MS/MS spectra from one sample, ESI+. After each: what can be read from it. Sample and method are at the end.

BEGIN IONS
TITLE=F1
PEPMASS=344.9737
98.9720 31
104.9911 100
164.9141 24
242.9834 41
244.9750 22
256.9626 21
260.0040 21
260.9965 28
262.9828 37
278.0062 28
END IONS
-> Neutral losses: C6H12O6 to 164.9141. RT = 0.3 min

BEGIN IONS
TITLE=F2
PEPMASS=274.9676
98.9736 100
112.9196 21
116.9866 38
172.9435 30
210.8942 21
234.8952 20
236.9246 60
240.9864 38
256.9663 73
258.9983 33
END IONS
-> Likely inorganic or metal-containing ion. This scan alone may not settle the call. Confidence 0.78. RT = 0.2 min

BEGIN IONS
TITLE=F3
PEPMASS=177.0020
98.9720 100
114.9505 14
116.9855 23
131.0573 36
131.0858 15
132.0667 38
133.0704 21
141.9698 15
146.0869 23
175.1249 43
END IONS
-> No annotation. RT = 0.5 min

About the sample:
Mass spectrometer: impact
Study design: Marine sea surface water and sea spray aerosol samples were collected over a period of weeks in a mesocosm-type study (CAICE). Surface water was extracted on C18 or carbon (CARB) solid-phase filters and compared with aerosol samples by LC-MS.
Sample metadata: extract: aerosol headspace collection; method: injection 10 uL; material: sea spray aerosol
Data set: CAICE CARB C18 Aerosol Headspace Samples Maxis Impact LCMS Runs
Tags: CAICE
Repository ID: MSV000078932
